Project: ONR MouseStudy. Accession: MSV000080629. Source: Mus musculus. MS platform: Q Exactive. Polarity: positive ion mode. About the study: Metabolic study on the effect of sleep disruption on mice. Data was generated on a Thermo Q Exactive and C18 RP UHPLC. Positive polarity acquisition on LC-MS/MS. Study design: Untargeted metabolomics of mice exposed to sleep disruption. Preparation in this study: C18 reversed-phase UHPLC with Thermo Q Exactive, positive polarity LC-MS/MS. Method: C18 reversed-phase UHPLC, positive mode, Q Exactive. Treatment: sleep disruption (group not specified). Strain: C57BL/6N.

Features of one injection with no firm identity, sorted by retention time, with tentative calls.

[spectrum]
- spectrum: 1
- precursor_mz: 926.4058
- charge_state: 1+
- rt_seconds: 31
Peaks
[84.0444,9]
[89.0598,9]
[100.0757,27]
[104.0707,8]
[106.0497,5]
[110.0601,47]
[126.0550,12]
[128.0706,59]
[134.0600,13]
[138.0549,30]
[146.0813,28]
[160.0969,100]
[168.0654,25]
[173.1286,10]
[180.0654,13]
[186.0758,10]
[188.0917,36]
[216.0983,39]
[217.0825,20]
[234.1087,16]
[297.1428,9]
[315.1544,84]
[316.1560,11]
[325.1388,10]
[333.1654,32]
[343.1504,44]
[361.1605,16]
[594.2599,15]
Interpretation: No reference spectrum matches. No formula scored well. Small ions: 146.0813 C6H12NO3+, 106.0497 C3H8NO3+, 104.0707 C4H10NO2+, 89.0598 C4H9O2+, 84.0444 C4H6NO+.

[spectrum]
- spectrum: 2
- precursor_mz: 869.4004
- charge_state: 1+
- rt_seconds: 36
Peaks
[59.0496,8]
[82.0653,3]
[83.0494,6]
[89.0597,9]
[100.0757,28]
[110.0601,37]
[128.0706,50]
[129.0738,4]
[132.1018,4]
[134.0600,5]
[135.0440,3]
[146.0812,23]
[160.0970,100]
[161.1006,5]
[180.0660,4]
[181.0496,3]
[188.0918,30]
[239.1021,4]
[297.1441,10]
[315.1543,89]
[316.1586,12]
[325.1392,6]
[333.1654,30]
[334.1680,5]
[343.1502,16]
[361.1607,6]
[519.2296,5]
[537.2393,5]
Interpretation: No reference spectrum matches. No formula scored well. Small ions: 146.0812 C6H12NO3+, 89.0597 C4H9O2+, 59.0496 C3H7O+.

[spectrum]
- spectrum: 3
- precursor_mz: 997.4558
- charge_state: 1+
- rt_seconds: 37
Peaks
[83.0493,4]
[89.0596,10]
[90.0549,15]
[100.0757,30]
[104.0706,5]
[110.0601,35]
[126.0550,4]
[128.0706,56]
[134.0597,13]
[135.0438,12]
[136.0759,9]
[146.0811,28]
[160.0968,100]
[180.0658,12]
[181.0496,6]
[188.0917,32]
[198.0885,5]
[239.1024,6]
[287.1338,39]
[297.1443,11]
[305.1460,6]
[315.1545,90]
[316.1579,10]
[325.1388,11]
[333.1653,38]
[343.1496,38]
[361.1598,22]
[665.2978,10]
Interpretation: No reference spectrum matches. No formula scored well. Small ions: 146.0811 C6H12NO3+, 90.0549 C3H8NO2+, 89.0596 C4H9O2+.

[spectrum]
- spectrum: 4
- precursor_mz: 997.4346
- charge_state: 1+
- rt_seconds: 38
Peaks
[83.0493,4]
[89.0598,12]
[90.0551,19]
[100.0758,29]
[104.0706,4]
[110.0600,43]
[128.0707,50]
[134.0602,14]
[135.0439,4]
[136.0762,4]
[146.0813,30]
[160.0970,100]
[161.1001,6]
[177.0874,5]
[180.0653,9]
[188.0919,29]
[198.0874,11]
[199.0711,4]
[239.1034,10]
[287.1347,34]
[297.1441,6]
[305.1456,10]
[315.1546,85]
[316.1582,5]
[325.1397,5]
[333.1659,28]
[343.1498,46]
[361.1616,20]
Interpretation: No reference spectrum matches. No formula scored well. Small ions: 146.0813 C6H12NO3+, 90.0551 C3H8NO2+, 89.0598 C4H9O2+.

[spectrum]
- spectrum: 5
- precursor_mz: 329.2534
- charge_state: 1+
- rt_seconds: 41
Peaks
[70.0655,63] <C4H8N+>
[72.0811,37] <C4H10N+>
[84.0809,63] <C5H10N+>
[86.0965,14] <C5H12N+>
[100.0757,56] <C5H10NO+>
[110.0712,8] <C5H8N3+>
[114.0663,48] <C4H8N3O+>
[114.0915,32] <C6H12NO+>
[116.0706,20] <C5H10NO2+>
[128.0704,7] <C6H10NO2+>
[129.1020,6] <C6H13N2O+>
[130.0862,9] <C6H12NO2+>
[140.0701,6] <C7H10NO2+>
[167.0817,12] <C8H11N2O2+>
[168.0654,6] <C8H10NO3+>
[171.1492,17] <C9H19N2O+>
[185.0922,41] <C8H13N2O3+>
[188.1757,30] <C9H22N3O+>
[195.0762,7]
[199.1442,25] <C10H19N2O2+>
[213.0871,10]
[215.1397,11] <C10H19N2O3+>
[217.1546,5] <C10H21N2O3+>
[221.1277,7]
[239.1387,9]
[283.1283,5]
[284.1606,5]
[329.2542,100] <C16H33N4O3+ precursor>
Interpretation: Tentative composition C16H33N4O3+. Estimated probability 0.50.

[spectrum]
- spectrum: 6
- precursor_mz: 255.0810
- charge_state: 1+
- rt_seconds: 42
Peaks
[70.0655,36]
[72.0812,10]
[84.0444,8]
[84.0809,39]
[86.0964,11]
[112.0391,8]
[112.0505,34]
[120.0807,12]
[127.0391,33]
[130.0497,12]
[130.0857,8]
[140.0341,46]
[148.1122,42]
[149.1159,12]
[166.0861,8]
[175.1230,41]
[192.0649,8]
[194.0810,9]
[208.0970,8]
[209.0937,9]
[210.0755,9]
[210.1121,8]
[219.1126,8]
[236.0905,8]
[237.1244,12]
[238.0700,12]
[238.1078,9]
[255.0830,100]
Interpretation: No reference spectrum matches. Candidate ion formulas, none certain: C11H15N2O3S+ (70% of fragment height). Losses from the precursor: SO3 to 175.1230. Small ions: 148.1122 C10H14N+, 140.0341 C6H6NO3+, 130.0497 C5H8NO3+, 120.0807 C8H10N+, 112.0391 C5H6NO2+, 86.0964 C5H12N+, 84.0809 C5H10N+, 84.0444 C4H6NO+, 72.0812 C4H10N+, 70.0655 C4H8N+.

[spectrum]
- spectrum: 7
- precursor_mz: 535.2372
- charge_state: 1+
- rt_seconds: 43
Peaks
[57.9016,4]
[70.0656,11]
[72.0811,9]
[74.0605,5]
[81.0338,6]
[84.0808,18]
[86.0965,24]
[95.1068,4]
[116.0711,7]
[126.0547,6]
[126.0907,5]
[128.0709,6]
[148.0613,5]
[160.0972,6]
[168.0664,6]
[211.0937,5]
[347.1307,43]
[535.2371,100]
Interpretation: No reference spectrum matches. No formula scored well. Small ions: 116.0711 C5H10NO2+, 86.0965 C5H12N+, 84.0808 C5H10N+, 74.0605 C3H8NO+, 72.0811 C4H10N+, 70.0656 C4H8N+.

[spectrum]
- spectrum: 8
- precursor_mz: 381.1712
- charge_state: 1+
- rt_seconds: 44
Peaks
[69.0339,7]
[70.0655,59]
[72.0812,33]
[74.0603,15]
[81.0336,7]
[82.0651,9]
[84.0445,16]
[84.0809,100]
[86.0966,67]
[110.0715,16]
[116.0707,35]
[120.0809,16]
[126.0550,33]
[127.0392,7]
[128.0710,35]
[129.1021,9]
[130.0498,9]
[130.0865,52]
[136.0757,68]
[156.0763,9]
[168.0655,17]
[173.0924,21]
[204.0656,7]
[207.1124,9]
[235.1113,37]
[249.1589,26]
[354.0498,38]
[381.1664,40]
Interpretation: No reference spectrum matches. No formula scored well. Small ions: 130.0498 C5H8NO3+, 120.0809 C8H10N+, 116.0707 C5H10NO2+, 86.0966 C5H12N+, 84.0809 C5H10N+, 84.0445 C4H6NO+, 82.0651 C5H8N+, 74.0603 C3H8NO+, 72.0812 C4H10N+, 70.0655 C4H8N+.

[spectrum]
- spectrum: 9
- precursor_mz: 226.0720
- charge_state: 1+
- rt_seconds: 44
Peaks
[70.0655,50] <C4H8N+>
[82.0653,16] <C5H8N+>
[84.0809,25]
[101.0599,8] <C5H9O2+>
[116.0709,8]
[126.0549,13] <C6H8NO2+>
[136.0758,30] <C8H10NO+>
[139.0028,7]
[140.0709,10] <C7H10NO2+>
[146.0636,9]
[148.0590,11]
[152.0707,41] <C8H10NO2+>
[154.0864,10] <C8H12NO2+>
[161.1074,24]
[162.0552,9] <C9H8NO2+>
[164.0705,6] <C9H10NO2+>
[179.1175,31]
[180.0656,91] <C9H10NO3+>
[181.0702,11]
[182.0813,55] <C9H12NO3+>
[183.0859,6]
[204.0177,13]
[208.0605,21] <C10H10NO4+>
[208.0971,7]
[209.1284,6]
[210.0765,10]
[222.0286,6]
[226.0714,100] <C10H12NO5+ precursor>
Interpretation: Ion C10H12NO5+, likely [M+H]+ of C10H11NO5; structure open. Estimated probability 0.84.

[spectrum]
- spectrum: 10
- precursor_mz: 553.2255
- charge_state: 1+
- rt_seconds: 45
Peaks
[70.0655,6] <C4H8N+>
[81.0337,9] <C5H5O+>
[84.0445,15] <C4H6NO+>
[84.0807,8] <C5H10N+>
[86.0963,5] <C5H12N+>
[97.0285,4]
[98.0600,12] <C5H8NO+>
[108.0443,15] <C6H6NO+>
[109.0287,27] <C6H5O2+>
[126.0550,100] <C6H8NO2+>
[127.0392,5] <C6H7O3+>
[127.0580,4]
[128.0707,3]
[138.0551,82] <C7H8NO2+>
[139.0584,3]
[140.0699,5] <C7H10NO2+>
[144.0655,17] <C6H10NO3+>
[150.0552,46] <C8H8NO2+>
[168.0656,76] <C8H10NO3+>
[169.0692,5]
[186.0759,29] <C8H12NO4+>
[204.0866,47] <C8H14NO5+>
[205.0905,3]
[210.0757,36] <C10H12NO4+>
[228.0867,14] <C10H14NO5+>
[294.0991,5] <C14H16NO6+>
[318.1178,10] <C13H20NO8+>
[321.1052,20]
Interpretation: Ion C22H37N2O14+, likely [M+H]+ of C22H36N2O14; structure open. Likely class: Organooxygen compounds. Estimated probability 0.80.
Candidates for C22H36N2O14 [M+H]+, with the chance of each: COC(=O)C(C)OC1C(NC(C)=O)C(O)OC(COC(C)=O)C1OC1OC(CO)C(O)C(O)C1NC(C)=O (in silico), p=0.15; something else, p=0.85

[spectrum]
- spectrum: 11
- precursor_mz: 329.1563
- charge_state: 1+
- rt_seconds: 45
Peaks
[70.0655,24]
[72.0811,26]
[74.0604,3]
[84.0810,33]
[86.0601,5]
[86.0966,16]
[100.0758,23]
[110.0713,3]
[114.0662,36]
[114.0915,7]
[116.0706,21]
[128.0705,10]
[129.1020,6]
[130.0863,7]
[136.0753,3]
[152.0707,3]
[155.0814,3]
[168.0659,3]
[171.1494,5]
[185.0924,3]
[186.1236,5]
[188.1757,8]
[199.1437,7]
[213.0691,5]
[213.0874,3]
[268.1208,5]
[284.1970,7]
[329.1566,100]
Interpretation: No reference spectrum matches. No formula scored well. Small ions: 116.0706 C5H10NO2+, 86.0966 C5H12N+, 86.0601 C4H8NO+, 84.0810 C5H10N+, 74.0604 C3H8NO+, 72.0811 C4H10N+, 70.0655 C4H8N+.

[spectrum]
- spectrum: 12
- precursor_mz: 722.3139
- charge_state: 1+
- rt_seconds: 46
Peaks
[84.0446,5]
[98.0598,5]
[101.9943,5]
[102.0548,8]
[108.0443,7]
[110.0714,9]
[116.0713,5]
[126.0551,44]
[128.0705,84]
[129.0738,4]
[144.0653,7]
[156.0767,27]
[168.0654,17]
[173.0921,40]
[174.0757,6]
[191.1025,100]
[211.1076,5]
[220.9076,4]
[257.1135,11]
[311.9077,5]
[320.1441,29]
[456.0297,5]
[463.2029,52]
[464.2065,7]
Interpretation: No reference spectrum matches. No formula scored well. Small ions: 144.0653 C6H10NO3+, 116.0713 C5H10NO2+, 102.0548 C4H8NO2+.

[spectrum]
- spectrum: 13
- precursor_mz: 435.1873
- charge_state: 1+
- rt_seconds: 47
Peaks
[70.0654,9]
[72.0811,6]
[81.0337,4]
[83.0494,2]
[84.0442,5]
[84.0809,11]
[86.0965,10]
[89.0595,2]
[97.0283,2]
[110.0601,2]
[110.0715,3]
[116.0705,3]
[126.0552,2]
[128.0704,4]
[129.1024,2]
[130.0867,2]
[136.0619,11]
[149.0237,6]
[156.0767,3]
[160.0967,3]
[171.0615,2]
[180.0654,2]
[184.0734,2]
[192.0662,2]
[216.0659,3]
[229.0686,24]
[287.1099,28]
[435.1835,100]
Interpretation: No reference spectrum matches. Candidate ion formulas, none certain: C20H27N4O7+ (100% of fragment height). Small ions: 116.0705 C5H10NO2+, 89.0595 C4H9O2+, 86.0965 C5H12N+, 84.0809 C5H10N+, 84.0442 C4H6NO+, 72.0811 C4H10N+, 70.0654 C4H8N+.

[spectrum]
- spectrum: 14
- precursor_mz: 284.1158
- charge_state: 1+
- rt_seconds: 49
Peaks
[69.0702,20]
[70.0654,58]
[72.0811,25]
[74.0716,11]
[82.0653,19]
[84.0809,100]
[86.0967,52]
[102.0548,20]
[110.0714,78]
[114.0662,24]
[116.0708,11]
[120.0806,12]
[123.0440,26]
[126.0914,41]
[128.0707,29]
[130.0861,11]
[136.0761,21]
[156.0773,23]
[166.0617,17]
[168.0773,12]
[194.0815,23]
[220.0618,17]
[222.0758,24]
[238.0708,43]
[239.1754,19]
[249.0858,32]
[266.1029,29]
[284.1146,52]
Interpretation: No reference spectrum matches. Candidate ion formulas, none certain: C13H19ClN3O2+ (77% of fragment height). Small ions: 120.0806 C8H10N+, 116.0708 C5H10NO2+, 102.0548 C4H8NO2+, 86.0967 C5H12N+, 84.0809 C5H10N+, 82.0653 C5H8N+, 74.0716 C2H8N3+, 72.0811 C4H10N+, 70.0654 C4H8N+, 69.0702 C5H9+.

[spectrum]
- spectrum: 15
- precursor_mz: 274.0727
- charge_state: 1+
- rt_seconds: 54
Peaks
[70.0654,6] <C4H8N+>
[72.0811,9] <C4H10N+>
[84.0446,2]
[84.0809,10] <C5H10N+>
[86.0966,12] <C5H12N+>
[93.0701,2]
[114.0915,3]
[115.0868,5]
[116.0706,9] <C5H10NO2+>
[121.0648,100] <C8H9O+>
[122.0681,10]
[126.0220,14] <C2H8NO3S+>
[129.1022,7]
[130.0863,3]
[132.1022,4]
[143.0817,3]
[144.0656,2]
[149.0598,3]
[158.1180,2]
[161.0916,4]
[192.0663,2]
[232.9282,2]
[233.0592,3]
Interpretation: Tentative composition C11H16NO5S+. A better scan would help confirm this. Estimated probability 0.53.
Candidates for C11H15NO5S [M+H]+, with the chance of each: 2-[3-(4-hydroxyphenyl)propanoylamino]ethanesulfonic acid, O=C(CCc1ccc(O)cc1)NCCS(=O)(=O)O (in silico), p=0.10; something else, p=0.90

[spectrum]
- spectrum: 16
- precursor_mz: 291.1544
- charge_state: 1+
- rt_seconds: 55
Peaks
[60.0449,12] <C2H6NO+>
[70.0656,19] <C4H8N+>
[72.0811,23] <C4H10N+>
[84.0446,11] <C4H6NO+>
[84.0809,53] <C5H10N+>
[86.0601,53] <C4H8NO+>
[86.0967,35] <C5H12N+>
[97.0285,18] <C5H5O2+>
[100.0758,21] <C5H10NO+>
[102.0550,15] <C4H8NO2+>
[120.0806,10] <C8H10N+>
[126.0549,15] <C6H8NO2+>
[128.0707,10] <C6H10NO2+>
[130.0866,16] <C6H12NO2+>
[131.0817,11] <C5H11N2O2+>
[132.0655,100] <C5H10NO3+>
[132.1017,14] <C6H14NO2+>
[146.0275,18]
[146.0814,23] <C6H12NO3+>
[173.1310,10]
[180.1018,33] <C10H14NO2+>
[188.0709,15] <C11H10NO2+>
[198.1120,17] <C10H16NO3+>
[203.0491,18]
[227.1393,18] <C11H19N2O3+>
[237.1486,13]
[244.1179,38] <C11H18NO5+>
[245.1486,42] <C11H21N2O4+>
Interpretation: Ion C12H23N2O6+, likely [M+H]+ of C12H22N2O6; structure open. Likely class: Carboxylic acids and derivatives. Estimated probability 0.79.

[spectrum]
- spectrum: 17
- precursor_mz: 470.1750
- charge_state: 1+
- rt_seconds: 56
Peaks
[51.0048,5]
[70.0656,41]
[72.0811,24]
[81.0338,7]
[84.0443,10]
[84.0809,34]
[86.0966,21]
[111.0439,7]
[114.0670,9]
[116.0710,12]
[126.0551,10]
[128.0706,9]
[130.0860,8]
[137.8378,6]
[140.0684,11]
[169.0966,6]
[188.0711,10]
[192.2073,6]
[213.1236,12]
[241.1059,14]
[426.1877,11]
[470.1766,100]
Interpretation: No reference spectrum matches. No formula scored well. Losses from the precursor: CO2 to 426.1877. Small ions: 116.0710 C5H10NO2+, 86.0966 C5H12N+, 84.0809 C5H10N+, 84.0443 C4H6NO+, 72.0811 C4H10N+, 70.0656 C4H8N+.

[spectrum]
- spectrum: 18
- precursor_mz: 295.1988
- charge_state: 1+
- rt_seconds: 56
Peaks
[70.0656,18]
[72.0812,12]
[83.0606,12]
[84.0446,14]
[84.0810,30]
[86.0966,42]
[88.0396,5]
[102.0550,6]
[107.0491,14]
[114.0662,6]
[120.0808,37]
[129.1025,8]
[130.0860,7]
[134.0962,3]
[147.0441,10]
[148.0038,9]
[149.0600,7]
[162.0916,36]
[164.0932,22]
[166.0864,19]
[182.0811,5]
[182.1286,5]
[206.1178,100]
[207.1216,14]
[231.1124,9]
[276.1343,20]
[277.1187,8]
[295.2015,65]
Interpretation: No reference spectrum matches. No formula scored well. Small ions: 102.0550 C4H8NO2+, 88.0396 C3H6NO2+, 86.0966 C5H12N+, 84.0810 C5H10N+, 84.0446 C4H6NO+, 83.0606 C4H7N2+, 72.0812 C4H10N+, 70.0656 C4H8N+.

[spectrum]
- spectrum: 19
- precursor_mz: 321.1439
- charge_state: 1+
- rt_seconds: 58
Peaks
[59.0497,11] <C3H7O+>
[60.0449,10] <C2H6NO+>
[70.0655,71] <C4H8N+>
[72.0811,51] <C4H10N+>
[74.0603,30] <C3H8NO+>
[84.0445,25] <C4H6NO+>
[84.0811,77] <C5H10N+>
[86.0965,49] <C5H12N+>
[100.0755,9] <C5H10NO+>
[102.0550,9] <C4H8NO2+>
[111.0440,11] <C6H7O2+>
[114.0547,9] <C5H8NO2+>
[116.0707,56] <C5H10NO2+>
[130.0863,27] <C6H12NO2+>
[132.1021,9] <C6H14NO2+>
[133.0318,10]
[136.0761,11] <C8H10NO+>
[143.1179,29] <C7H15N2O+>
[161.0927,28] <C6H13N2O3+>
[162.0764,26] <C6H12NO4+>
[169.1337,9] <C9H17N2O+>
[171.1134,10] <C8H15N2O2+>
[189.0874,20] <C7H13N2O4+>
[206.1169,24] <C12H16NO2+>
[244.0963,10] <C14H14NO3+>
[285.1241,9] <C16H17N2O3+>
[303.1332,31] <C16H19N2O4+>
[321.1449,100] <C16H21N2O5+ precursor>
Interpretation: Tentative composition C16H21N2O5+. Estimated probability 0.70.
